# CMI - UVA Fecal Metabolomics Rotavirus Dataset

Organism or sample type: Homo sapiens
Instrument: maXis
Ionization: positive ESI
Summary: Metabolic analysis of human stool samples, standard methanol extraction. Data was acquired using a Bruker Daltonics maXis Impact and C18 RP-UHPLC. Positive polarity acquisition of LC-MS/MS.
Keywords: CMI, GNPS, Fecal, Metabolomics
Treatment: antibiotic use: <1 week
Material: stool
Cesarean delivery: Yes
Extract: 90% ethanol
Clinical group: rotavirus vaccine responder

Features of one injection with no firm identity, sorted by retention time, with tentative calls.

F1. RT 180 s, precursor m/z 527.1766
**++++ above 50% of base peak** 181.050 [C9H9O4+]
**+++ 20-50%** 185.081 [C9H13O4+]
**++ 5-20%** 153.056 [C8H9O3+], 182.053, 325.093 [C15H17O8+], 343.103 [C15H19O9+]
**+ below 5%** 199.060 [C9H11O5+], 140.047
Result: [M+H]+ of C24H30O13; a weak lead is COc1cc(C(=O)OCC2OC(Oc3cc(OC)c(OC)c(OC)c3)C(O)C(O)C2O)cc(OC)c1O or something close to it. Likely class: Tannins. Estimated probability 0.53.
Ranked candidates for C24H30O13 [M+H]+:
COc1cc(C(=O)OCC2OC(Oc3cc(OC)c(OC)c(OC)c3)C(O)C(O)C2O)cc(OC)c1O (12%)
COc1cc(OC)c(OC2OC(COC(=O)c3cc(OC)c(O)c(OC)c3)C(O)C(O)C2O)c(OC)c1 (in silico) (4%)
not listed (84%)

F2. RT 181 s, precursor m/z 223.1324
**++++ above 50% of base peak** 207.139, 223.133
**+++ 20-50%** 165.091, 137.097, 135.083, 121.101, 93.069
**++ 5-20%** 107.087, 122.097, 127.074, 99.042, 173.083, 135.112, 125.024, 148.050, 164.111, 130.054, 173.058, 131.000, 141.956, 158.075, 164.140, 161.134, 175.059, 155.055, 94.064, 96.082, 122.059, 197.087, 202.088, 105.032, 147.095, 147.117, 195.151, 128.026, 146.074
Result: Best ion formula, uncertain: C13H19O3+. Possibly formed in the source.

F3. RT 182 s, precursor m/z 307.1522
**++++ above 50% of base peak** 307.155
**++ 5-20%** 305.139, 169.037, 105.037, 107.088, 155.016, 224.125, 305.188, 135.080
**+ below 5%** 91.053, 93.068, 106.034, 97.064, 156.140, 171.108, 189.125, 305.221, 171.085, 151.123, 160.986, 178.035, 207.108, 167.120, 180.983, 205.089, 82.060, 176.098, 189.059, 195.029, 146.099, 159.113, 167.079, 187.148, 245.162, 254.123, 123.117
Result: Low-mass fragments fit 159.113 C7H15N2O2+, 151.123 C9H15N2+, 123.117 C9H15+. Formula: undetermined. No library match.

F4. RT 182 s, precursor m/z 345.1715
**++++ above 50% of base peak** 137.059 [C8H9O2+], 163.076 [C10H11O2+]
**+++ 20-50%** 105.033 [C7H5O+], 122.037 [C7H6O2+•]
**++ 5-20%** 153.091 [C9H13O2+], 181.049 [C9H9O4+], 191.144 [C13H19O+], 130.088, 137.098, 85.028 [C4H5O2+], 131.052, 162.111, 77.038 [C6H5+], 159.119, 343.266, 154.122, 121.062, 125.096 [C8H13O+], 135.091, 328.171, 131.089, 311.159, 97.028 [C5H5O2+], 135.115, 232.092, 271.089, 163.115, 263.111, 182.062, 132.127, 137.016, 152.066, 182.153, 185.100, 84.046, 130.066
Result: Likely formula C20H24O5 ([M+H]+, ion C20H25O5+). Estimated probability 0.81.

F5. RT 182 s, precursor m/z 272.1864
**++++ above 50% of base peak** 272.186 [C14H26NO4+ (precursor)], 228.160 [C12H22NO3+ loss of C2H4O]
**++ 5-20%** 210.152, 229.166, 100.076 [C5H10NO+], 99.045 [C5H7O2+]
**+ below 5%** 123.080 [C8H11O+], 139.109, 175.115, 254.172, 135.117 [C10H15+], 138.104, 93.067, 219.108, 236.170, 86.060 [C4H8NO+], 119.085 [C9H11+], 167.111, 182.154 [C11H20NO+ loss of C3H6O3]
Result: Best ion formula, uncertain: C14H26NO4+. Estimated probability 0.86.

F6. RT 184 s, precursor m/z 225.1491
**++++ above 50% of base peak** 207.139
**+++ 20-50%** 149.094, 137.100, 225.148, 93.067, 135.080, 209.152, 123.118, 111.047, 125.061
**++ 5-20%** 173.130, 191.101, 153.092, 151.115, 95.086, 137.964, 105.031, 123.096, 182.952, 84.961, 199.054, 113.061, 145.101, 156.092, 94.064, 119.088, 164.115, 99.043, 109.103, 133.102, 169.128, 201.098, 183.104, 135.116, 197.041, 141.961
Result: The ion is C13H21O3+. Some main peaks are unassigned, so the spectrum may be mixed.

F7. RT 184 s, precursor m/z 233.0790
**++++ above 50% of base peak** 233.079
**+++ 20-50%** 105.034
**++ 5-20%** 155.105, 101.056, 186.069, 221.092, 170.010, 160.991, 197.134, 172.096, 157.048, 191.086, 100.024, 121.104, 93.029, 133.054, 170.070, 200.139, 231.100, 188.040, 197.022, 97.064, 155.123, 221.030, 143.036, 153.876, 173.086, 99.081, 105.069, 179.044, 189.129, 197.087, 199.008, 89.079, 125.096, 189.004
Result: Best ion formula, uncertain: C11H14NaO4+. A better scan would help confirm this.

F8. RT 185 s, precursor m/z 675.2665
**++++ above 50% of base peak** 151.039 [C8H7O3+]
**++ 5-20%** 313.093 [C14H17O8+], 137.059 [C8H9O2+], 169.051, 181.051, 152.044
**+ below 5%** 295.082 [C14H15O7+]
Result: Best ion formula, uncertain: C34H43O14+. The call may need more than this one scan. Estimated probability 0.62.
Ranked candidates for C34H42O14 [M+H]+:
COc1cc(CC(CO)C(CO)Cc2ccc(OC3OC(COC(=O)c4ccc(O)c(OC)c4)C(O)C(O)C3O)c(OC)c2)ccc1O (24%)
not listed (76%)

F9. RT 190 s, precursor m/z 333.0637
**++++ above 50% of base peak** 333.064 [C12H14N4NaO4S+ (precursor)], 149.060 [C9H9O2+]
**++ 5-20%** 105.033 [C7H5O+], 85.028 [C4H5O2+], 114.036 [C3H9NNaS+], 259.113, 150.066, 114.054 [C5H8NO2+], 153.072, 172.136
**+ below 5%** 84.081 [C5H10N+], 260.116, 127.076 [C7H11O2+], 187.117
Result: [M+Na]+ of C12H14N4O4S; best candidate, uncertain: Sulfadimethoxine, COc1cc(NS(=O)(=O)c2ccc(N)cc2)nc(OC)n1. Likely class: Benzene and substituted derivatives. This ion alone may not settle the call. Estimated probability 0.55.

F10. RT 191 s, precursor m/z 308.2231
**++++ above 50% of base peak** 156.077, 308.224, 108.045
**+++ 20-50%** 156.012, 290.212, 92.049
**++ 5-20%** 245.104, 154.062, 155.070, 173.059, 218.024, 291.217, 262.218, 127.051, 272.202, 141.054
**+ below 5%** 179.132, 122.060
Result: Likely formula C18H29NO3 ([M+H]+, ion C18H30NO3+).

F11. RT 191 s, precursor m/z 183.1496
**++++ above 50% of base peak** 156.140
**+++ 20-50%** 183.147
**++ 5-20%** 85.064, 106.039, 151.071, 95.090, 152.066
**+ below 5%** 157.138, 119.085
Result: The ion is C10H19N2O+. A better scan would help confirm this. Some main peaks are unassigned, so the spectrum may be mixed.

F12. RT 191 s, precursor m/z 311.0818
**++++ above 50% of base peak** 311.082 [C12H15N4O4S+ (precursor)]
**+++ 20-50%** 156.077 [C6H10N3O2+ (piece *Nc1cc(OC)nc(OC)n1)], 156.012 [C6H6NO2S+ (piece *S(=O)(=O)c1ccc(N)cc1)]
**++ 5-20%** 108.045 [C6H6NO+], 92.049 [C6H6N+ (piece *c1ccc(N)cc1)], 245.104 [C12H13N4O2+ loss of H2O2S], 218.025
**+ below 5%** 309.169, 173.060, 154.060 [C6H8N3O2+ (piece *Nc1cc(OC)nc(OC)n1)], 309.228, 157.081, 141.054 [C7H9O3+], 109.049, 157.015, 155.068, 291.218, 149.058
Result: [M+H]+ of C12H14N4O4S, probably Sulfadimethoxine, COc1cc(NS(=O)(=O)c2ccc(N)cc2)nc(OC)n1. Likely class: Benzene and substituted derivatives. Estimated probability 0.78.
Ranked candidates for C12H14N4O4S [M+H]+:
Sulfadimethoxine, COc1cc(NS(=O)(=O)c2ccc(N)cc2)nc(OC)n1 (78%)
sulphamoprine, COc1cc(OC)nc(NS(=O)(=O)c2ccc(N)cc2)n1 (9%)
Sulfadoxine, COc1ncnc(NS(=O)(=O)c2ccc(N)cc2)c1OC (5%)
not listed (8%)

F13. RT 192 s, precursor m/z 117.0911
**++++ above 50% of base peak** 117.091 [C6H13O2+ (precursor)], 89.060 [C4H9O2+ loss of C2H4]
**++ 5-20%** 75.043 [C3H7O2+ loss of C3H6], 87.043 [C4H7O2+ loss of C2H6], 83.049 [C5H7O+ loss of CH6O]
**+ below 5%** 81.070 [C6H9+ loss of 2 H2O], 101.058, 107.071, 99.081 [C6H11O+ loss of H2O]
Result: Likely formula C6H12O2 ([M+H]+, ion C6H13O2+). A better scan would help confirm this. Estimated probability 0.90.
Ranked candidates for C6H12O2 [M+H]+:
Butyl acetate, CCCCOC(C)=O (40%)
ethyl butanoate, CCCC(=O)OCC (10%)
3-butyldioxetane, CCCCC1COO1 (7%)
not listed (43%)

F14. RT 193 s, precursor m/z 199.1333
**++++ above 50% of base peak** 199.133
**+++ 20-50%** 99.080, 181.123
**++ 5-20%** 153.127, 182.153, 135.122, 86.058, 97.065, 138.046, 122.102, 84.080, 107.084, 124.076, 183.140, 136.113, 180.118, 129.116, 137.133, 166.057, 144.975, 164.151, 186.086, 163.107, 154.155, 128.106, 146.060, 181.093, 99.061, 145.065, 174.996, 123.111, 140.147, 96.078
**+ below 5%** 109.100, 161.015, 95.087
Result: Losses from the precursor: H2O to 181.123, CH2O2 to 153.127. Low-mass fragments fit 137.133 C10H17+, 124.076 C7H10NO+, 97.065 C6H9O+. Formula: undetermined. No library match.

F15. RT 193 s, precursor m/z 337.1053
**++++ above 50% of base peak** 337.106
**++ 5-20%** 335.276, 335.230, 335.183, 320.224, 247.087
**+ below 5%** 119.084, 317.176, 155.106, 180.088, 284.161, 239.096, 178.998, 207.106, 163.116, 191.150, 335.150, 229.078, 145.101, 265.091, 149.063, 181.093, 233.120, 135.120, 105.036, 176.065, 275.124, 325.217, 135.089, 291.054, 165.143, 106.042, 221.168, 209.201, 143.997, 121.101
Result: Best ion formula, uncertain: C18H18NaO5+.

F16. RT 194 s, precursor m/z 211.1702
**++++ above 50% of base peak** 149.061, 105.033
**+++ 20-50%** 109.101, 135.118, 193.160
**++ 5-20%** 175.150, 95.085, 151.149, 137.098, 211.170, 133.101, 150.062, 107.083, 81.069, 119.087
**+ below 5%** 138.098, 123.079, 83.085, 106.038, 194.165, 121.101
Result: The ion is C13H23O2+. This ion alone may not settle the call.
